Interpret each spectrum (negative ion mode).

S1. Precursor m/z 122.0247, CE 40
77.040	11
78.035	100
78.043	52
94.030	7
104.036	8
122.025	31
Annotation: Mass differences fit CO2 to 78.035. By mass alone: 94.030 C5H4NO-, 78.035 C5H4N-. The spectrum may be mixed. Observed at 5.1 min.

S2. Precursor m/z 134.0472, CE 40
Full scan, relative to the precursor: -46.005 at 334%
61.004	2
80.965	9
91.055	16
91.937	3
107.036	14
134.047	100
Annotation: Ion formula C5H4N5-; adduct and structure open. Observed at 4.5 min.

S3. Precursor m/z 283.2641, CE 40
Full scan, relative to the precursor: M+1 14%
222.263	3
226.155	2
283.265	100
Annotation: Ion formula C18H35O2-; adduct and structure open. This scan alone may not settle the call. Observed at 4.8 min.

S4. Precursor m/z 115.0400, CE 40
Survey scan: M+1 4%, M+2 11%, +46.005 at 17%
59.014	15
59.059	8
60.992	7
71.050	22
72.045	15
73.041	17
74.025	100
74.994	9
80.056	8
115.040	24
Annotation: Ion C5H7O3-, likely [M-H]- of C5H8O3; structure open. Some main peaks are unassigned, so the spectrum may be mixed. Observed at 5.3 min.

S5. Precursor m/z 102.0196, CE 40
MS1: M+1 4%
57.034	17
58.030	18	C2H4NO- (CO2 lost)
59.014	13	C2H3O2- (HNCO lost)
62.003	5
72.009	8	C2H2NO2- (CH2O lost)
74.025	30	C2H4NO2- (CO lost)
85.030	7
87.007	8
100.004	7
102.020	100	precursor
Annotation: Tentatively N-formylglycine, O=CNCC(=O)O (C3H5NO3, [M-H]-). Observed at 5.5 min.
Possible structures for C3H5NO3 [M-H]- (probability): N-formylglycine, O=CNCC(=O)O, p=0.68; none of these, p=0.32

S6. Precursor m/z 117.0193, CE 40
59.014	15	C2H3O2- acetate or sugar cross-ring ion
71.050	24
72.009	6
73.030	100	C3H5O2- (CO2 lost)
74.025	13
75.009	8	C2H3O3- (C2H2O lost)
99.009	8	C4H3O3- (H2O lost)
99.926	3
117.019	26	precursor
Annotation: [M-H]- of C4H6O4, probably Succinic acid, O=C(O)CCC(=O)O. The spectrum may be mixed. Observed at 5.5 min.
Possible structures for C4H6O4 [M-H]- (probability): Succinic acid, O=C(O)CCC(=O)O, p=0.77; none of these, p=0.23

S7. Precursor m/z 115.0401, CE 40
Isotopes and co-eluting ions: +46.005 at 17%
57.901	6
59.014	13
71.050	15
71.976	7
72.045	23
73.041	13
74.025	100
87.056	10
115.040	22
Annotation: Ion C5H7O3-, likely [M-H]- of C5H8O3; structure open. Some main peaks are unassigned, so the spectrum may be mixed. Observed at 5.1 min.

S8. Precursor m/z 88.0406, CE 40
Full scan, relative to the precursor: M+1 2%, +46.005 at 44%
59.014	2	C2H3O2- (CH3N lost)
71.014	7	C3H3O2- (NH3 lost)
88.041	100	precursor
Annotation: [M-H]- of C3H7NO2; a weak lead is Alanine, CC(N)C(=O)O or something close to it. Observed at 5.2 min.
Possible structures for C3H7NO2 [M-H]- (probability): Alanine, CC(N)C(=O)O, p=0.41; beta-Alanine, NCCC(=O)O, p=0.06; none of these, p=0.53

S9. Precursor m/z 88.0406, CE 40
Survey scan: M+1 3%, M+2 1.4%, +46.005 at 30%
59.014	2	C2H3O2- (CH3N lost)
71.014	8	C3H3O2- (NH3 lost)
88.041	100	precursor
Annotation: [M-H]- of C3H7NO2; a weak lead is Alanine, CC(N)C(=O)O or something close to it. Observed at 5.6 min.
Possible structures for C3H7NO2 [M-H]- (probability): Alanine, CC(N)C(=O)O, p=0.41; beta-Alanine, NCCC(=O)O, p=0.06; none of these, p=0.53

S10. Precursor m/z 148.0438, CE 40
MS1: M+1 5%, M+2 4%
59.014	6	C2H3O2- (C3H7NS lost)
68.046	4
70.030	83	C3H4NO- (C2H6OS lost)
72.046	22	C3H6NO- (C2H4OS lost)
86.025	20	C3H4NO2- (C2H6S lost)
88.041	18	C3H6NO2- (C2H4S lost)
100.040	12	C4H6NO2- (CH4S lost)
120.067	100
130.051	14
148.044	7	precursor
Annotation: Ion formula C5H10NO2S-; adduct and structure open. Observed at 5.8 min.

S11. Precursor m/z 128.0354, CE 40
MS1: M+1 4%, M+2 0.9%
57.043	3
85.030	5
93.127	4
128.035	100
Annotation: Ion formula C5H6NO3-; adduct and structure open. Observed at 4.7 min.

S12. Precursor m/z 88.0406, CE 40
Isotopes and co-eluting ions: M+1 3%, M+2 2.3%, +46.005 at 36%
66.055	1
71.014	8	C3H3O2- (NH3 lost)
88.041	100	precursor
Annotation: [M-H]- of C3H7NO2, probably Alanine, CC(N)C(=O)O. This scan alone may not settle the call. Observed at 4.6 min.
Possible structures for C3H7NO2 [M-H]- (probability): Alanine, CC(N)C(=O)O, p=0.77; beta-Alanine, NCCC(=O)O, p=0.05; none of these, p=0.18

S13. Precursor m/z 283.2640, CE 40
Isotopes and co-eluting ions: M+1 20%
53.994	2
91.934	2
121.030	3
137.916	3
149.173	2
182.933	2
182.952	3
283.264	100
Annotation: Ion C18H35O2-, likely [M-H]- of C18H36O2; structure open. Observed at 5.0 min.

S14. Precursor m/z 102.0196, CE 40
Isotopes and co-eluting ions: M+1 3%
53.986	4
57.034	12
58.030	19	C2H4NO- (CO2 lost)
59.014	23	C2H3O2- (HNCO lost)
68.037	6
74.025	31	C2H4NO2- (CO lost)
102.020	100	precursor
Annotation: Tentatively N-formylglycine, O=CNCC(=O)O (C3H5NO3, [M-H]-). Observed at 5.9 min.
Possible structures for C3H5NO3 [M-H]- (probability): N-formylglycine, O=CNCC(=O)O, p=0.67; none of these, p=0.33

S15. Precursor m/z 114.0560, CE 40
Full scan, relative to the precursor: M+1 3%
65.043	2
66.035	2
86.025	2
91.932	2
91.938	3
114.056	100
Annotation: Ion C5H8NO2-, likely [M-H]- of C5H9NO2; structure open. Observed at 4.8 min.

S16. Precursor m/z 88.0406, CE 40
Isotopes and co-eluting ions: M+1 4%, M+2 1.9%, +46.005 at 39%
53.052	1
53.968	2
59.014	2	C2H3O2- (CH3N lost)
71.014	7	C3H3O2- (NH3 lost)
88.041	100	precursor
Annotation: Ion C3H6NO2-, likely [M-H]- of C3H7NO2; structure open. Observed at 5.0 min.

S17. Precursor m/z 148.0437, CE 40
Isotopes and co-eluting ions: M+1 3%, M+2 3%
70.030	79	C3H4NO- (C2H6OS lost)
72.046	24	C3H6NO- (C2H4OS lost)
86.025	19	C3H4NO2- (C2H6S lost)
88.041	19	C3H6NO2- (C2H4S lost)
100.040	15	C4H6NO2- (CH4S lost)
120.067	100
130.051	12
148.043	4	precursor
Annotation: Ion formula C5H10NO2S-; adduct and structure open. Observed at 4.8 min.

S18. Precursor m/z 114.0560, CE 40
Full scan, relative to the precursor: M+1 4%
72.009	3	C2H2NO2- (C3H6 lost)
74.046	2
86.025	3	C3H4NO2- (C2H4 lost)
114.056	100	precursor
Annotation: Ion C5H8NO2-, likely [M-H]- of C5H9NO2; structure open. Observed at 5.0 min.

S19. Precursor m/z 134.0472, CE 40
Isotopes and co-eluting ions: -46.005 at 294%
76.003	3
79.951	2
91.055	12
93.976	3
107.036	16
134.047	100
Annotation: Ion formula C5H4N5-; adduct and structure open. Observed at 4.7 min.

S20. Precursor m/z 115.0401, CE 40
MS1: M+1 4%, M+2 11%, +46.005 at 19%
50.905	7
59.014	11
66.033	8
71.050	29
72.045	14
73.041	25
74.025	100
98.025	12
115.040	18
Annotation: Ion C5H7O3-, likely [M-H]- of C5H8O3; structure open. Some main peaks are unassigned, so the spectrum may be mixed. Observed at 5.5 min.

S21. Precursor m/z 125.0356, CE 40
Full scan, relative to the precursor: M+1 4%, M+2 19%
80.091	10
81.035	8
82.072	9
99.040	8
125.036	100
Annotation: Tentative composition C5H5N2O2-. Observed at 5.4 min.

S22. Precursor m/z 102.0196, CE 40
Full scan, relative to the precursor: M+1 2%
57.034	9
58.030	15	C2H4NO- (CO2 lost)
59.014	12	C2H3O2- (HNCO lost)
65.958	6
74.025	37	C2H4NO2- (CO lost)
100.004	8
102.020	100	precursor
Annotation: Tentatively N-formylglycine, O=CNCC(=O)O (C3H5NO3, [M-H]-). Class: Carboxylic acids and derivatives. Observed at 5.1 min.
Possible structures for C3H5NO3 [M-H]- (probability): N-formylglycine, O=CNCC(=O)O, p=0.67; none of these, p=0.33

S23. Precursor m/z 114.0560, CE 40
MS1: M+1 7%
60.017	2
72.009	3	C2H2NO2- (C3H6 lost)
114.056	100	precursor
Annotation: Ion C5H8NO2-, likely [M-H]- of C5H9NO2; structure open. This scan alone may not settle the call. Observed at 5.8 min.
Possible structures for C5H9NO2 [M-H]- (probability): 4-methylazetidine-2-carboxylic acid, CC1CC(C(=O)O)N1, p=0.09; 2-hydroxypent-4-enamide, C=CCC(O)C(N)=O, p=0.04; Proline, O=C(O)C1CCCN1, p=0.04; Allylglycine, C=CCC(N)C(=O)O, p=0.04; none of these, p=0.79

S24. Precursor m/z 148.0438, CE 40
70.030	68	C3H4NO- (C2H6OS lost)
72.046	22	C3H6NO- (C2H4OS lost)
86.025	13	C3H4NO2- (C2H6S lost)
88.041	18	C3H6NO2- (C2H4S lost)
92.900	3
100.040	10	C4H6NO2- (CH4S lost)
120.067	100
120.841	4
130.051	8
148.042	4
Annotation: Ion formula C5H10NO2S-; adduct and structure open. The spectrum may be mixed. Observed at 5.6 min.

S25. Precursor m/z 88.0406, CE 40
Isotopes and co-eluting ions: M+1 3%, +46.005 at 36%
59.014	1	C2H3O2- (CH3N lost)
71.014	5	C3H3O2- (NH3 lost)
88.041	100	precursor
Annotation: [M-H]- of C3H7NO2; a weak lead is Alanine, CC(N)C(=O)O or something close to it. Class: Carboxylic acids and derivatives. Observed at 4.8 min.
Possible structures for C3H7NO2 [M-H]- (probability): Alanine, CC(N)C(=O)O, p=0.41; beta-Alanine, NCCC(=O)O, p=0.06; none of these, p=0.53

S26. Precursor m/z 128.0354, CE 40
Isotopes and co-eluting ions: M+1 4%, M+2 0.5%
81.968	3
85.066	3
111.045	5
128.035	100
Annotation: Tentative composition C5H6NO3-. Observed at 5.7 min.

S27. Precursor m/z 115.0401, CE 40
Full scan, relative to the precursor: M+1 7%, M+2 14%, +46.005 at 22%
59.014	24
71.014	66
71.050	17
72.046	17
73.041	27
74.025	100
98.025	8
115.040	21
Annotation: Ion C5H7O3-, likely [M-H]- of C5H8O3; structure open. Observed at 4.7 min.

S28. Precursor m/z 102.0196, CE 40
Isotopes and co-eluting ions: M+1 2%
57.034	13
58.030	16	C2H4NO- (CO2 lost)
59.014	13	C2H3O2- (HNCO lost)
72.009	5	C2H2NO2- (CH2O lost)
74.025	32	C2H4NO2- (CO lost)
102.020	100	precursor
Annotation: Tentatively N-formylglycine, O=CNCC(=O)O (C3H5NO3, [M-H]-). Observed at 4.8 min.
Possible structures for C3H5NO3 [M-H]- (probability): N-formylglycine, O=CNCC(=O)O, p=0.69; none of these, p=0.31

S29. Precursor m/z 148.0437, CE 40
70.030	74	C3H4NO- (C2H6OS lost)
72.045	21	C3H6NO- (C2H4OS lost)
86.025	13	C3H4NO2- (C2H6S lost)
88.041	11	C3H6NO2- (C2H4S lost)
100.041	11	C4H6NO2- (CH4S lost)
120.067	100
130.051	12
148.043	6	precursor
Annotation: Ion formula C5H10NO2S-; adduct and structure open. The spectrum may be mixed. Observed at 5.2 min.

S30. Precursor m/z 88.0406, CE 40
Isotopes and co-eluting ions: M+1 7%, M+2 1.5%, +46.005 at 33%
59.014	2	C2H3O2- (CH3N lost)
71.014	7	C3H3O2- (NH3 lost)
88.041	100	precursor
Annotation: [M-H]- of C3H7NO2; a weak lead is Alanine, CC(N)C(=O)O or something close to it. Observed at 5.4 min.
Possible structures for C3H7NO2 [M-H]- (probability): Alanine, CC(N)C(=O)O, p=0.41; beta-Alanine, NCCC(=O)O, p=0.06; none of these, p=0.53

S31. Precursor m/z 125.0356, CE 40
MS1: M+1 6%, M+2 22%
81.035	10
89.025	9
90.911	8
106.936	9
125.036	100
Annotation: Ion C5H5N2O2-, likely [M-H]- of C5H6N2O2; structure open. Observed at 5.2 min.

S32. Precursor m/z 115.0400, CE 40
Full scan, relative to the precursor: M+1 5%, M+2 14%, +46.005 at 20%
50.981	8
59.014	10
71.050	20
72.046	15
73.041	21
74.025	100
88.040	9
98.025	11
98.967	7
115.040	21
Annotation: Ion C5H7O3-, likely [M-H]- of C5H8O3; structure open. Some main peaks are unassigned, so the spectrum may be mixed. Observed at 5.7 min.

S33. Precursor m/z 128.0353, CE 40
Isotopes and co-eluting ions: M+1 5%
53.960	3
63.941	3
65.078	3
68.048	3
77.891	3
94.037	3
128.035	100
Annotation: Tentative composition C5H6NO3-. Observed at 4.9 min.

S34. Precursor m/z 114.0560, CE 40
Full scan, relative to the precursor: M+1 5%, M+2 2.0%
66.035	2	C4H4N- (CH4O2 lost)
72.009	3	C2H2NO2- (C3H6 lost)
76.048	2
86.025	3	C3H4NO2- (C2H4 lost)
114.056	100	precursor
Annotation: Ion C5H8NO2-, likely [M-H]- of C5H9NO2; structure open. Observed at 5.4 min.

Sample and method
Organism: Mus musculus
MS platform: Thermo Q Exactive Orbitrap
Material: T cells
Extract: 80% methanol
Sample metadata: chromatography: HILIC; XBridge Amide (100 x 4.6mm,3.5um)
